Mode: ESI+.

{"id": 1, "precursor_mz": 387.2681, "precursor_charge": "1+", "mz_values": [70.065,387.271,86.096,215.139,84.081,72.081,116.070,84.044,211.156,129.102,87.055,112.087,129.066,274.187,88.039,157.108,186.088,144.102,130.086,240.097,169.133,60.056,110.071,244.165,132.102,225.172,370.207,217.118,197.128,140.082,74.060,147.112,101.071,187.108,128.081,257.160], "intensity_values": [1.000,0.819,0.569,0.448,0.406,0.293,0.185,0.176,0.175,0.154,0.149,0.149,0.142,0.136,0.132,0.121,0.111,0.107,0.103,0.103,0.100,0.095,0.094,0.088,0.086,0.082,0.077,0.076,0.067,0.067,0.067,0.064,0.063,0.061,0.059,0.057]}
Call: [M+H]+ of C17H34N6O4; a weak lead is isoleucylvalylarginine, CCC(C)C(N)C(=O)NC(C(=O)NC(CCCN=C(N)N)C(=O)O)C(C)C or something close to it. Likely class: Polypeptides. tR 43 s.
Annotated peaks: m/z 70.065 C4H8N+; m/z 72.081 C4H10N+; m/z 74.060 C3H8NO+; m/z 84.044 C4H6NO+; m/z 84.081 C5H10N+; m/z 86.096 C5H12N+; m/z 87.055 C3H7N2O+; m/z 88.039 C3H6NO2+; m/z 101.071 C4H9N2O+; m/z 110.071 C5H8N3+; m/z 112.087 C5H10N3+; m/z 116.070 C5H10NO2+; m/z 128.081 C5H10N3O+; m/z 129.066 C5H9N2O2+; m/z 132.102 C6H14NO2+; m/z 140.082 C6H10N3O+; m/z 144.102 C7H14NO2+; m/z 147.112 C6H15N2O2+; m/z 157.108 C6H13N4O+; m/z 169.133 C9H17N2O+; m/z 186.088 C7H12N3O3+; m/z 187.108 C8H15N2O3+; m/z 197.128 C10H17N2O2+; m/z 211.156 C10H19N4O+; m/z 215.139 C10H19N2O3+; m/z 217.118 C9H17N2O4+; m/z 225.172 C11H21N4O+; m/z 244.165 C11H22N3O3+; m/z 257.160 C11H21N4O3+; m/z 274.187 C11H24N5O3+; m/z 387.271 C17H35N6O4+ (precursor)

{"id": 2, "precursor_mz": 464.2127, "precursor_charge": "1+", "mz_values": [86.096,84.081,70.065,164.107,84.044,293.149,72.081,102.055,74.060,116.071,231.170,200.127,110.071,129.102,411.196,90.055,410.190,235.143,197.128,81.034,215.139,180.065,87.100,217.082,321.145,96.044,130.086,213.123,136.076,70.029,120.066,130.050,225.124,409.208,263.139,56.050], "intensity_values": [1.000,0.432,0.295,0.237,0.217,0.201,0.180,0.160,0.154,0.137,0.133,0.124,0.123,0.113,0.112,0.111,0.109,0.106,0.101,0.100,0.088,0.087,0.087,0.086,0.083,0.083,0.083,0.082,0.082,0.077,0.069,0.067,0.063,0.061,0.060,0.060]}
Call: Fragments with one fitting formula: 130.050 C5H8NO3+, 116.071 C5H10NO2+, 102.055 C4H8NO2+, 90.055 C3H8NO2+, 86.096 C5H12N+, 84.081 C5H10N+, 84.044 C4H6NO+, 81.034 C5H5O+, 74.060 C3H8NO+, 72.081 C4H10N+, 70.065 C4H8N+, 70.029 C3H4NO+, 56.050 C3H6N+. Often a marker: 86.096 (leucine or isoleucine immonium), 84.081 (lysine or pipecolate immonium), 84.044 (glutamate or glutamine fragment); isomers are possible. tR 44 s.

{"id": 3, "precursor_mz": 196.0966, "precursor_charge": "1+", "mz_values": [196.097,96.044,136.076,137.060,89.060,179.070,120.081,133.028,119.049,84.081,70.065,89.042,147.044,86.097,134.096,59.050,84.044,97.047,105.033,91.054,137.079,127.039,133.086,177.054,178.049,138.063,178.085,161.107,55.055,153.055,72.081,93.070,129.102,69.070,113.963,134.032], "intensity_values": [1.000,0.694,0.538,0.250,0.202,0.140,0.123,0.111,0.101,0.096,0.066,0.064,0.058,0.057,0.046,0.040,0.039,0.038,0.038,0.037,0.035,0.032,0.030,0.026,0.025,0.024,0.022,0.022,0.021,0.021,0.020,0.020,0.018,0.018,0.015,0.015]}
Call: The ion is C10H14NO3+. This scan alone may not settle the call. tR 38 s.
Annotated peaks: m/z 59.050 C3H7O+; m/z 70.065 C4H8N+; m/z 84.044 C4H6NO+; m/z 84.081 C5H10N+; m/z 89.060 C4H9O2+; m/z 91.054 C7H7+; m/z 96.044 C5H6NO+; m/z 105.033 C7H5O+ loss of C3H9NO2; m/z 119.049 C8H7O+ loss of C2H7NO2; m/z 127.039 C6H7O3+ loss of C4H7N; m/z 133.028 C8H5O2+ loss of C2H9NO; m/z 134.096 C9H12N+ loss of CH2O3; m/z 136.076 C8H10NO+ loss of C2H4O2; m/z 137.060 C8H9O2+ loss of C2H5NO; m/z 147.044 C9H7O2+ loss of CH7NO; m/z 179.070 C10H11O3+ loss of NH3; m/z 196.097 C10H14NO3+ (precursor)

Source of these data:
Source: Mus musculus
Instrument: Q Exactive
Material: feces
Strain: C57BL/6N
Method: C18 UHPLC, Q Exactive, positive mode
Dataset: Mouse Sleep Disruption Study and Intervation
Keywords: Sleep Disruption
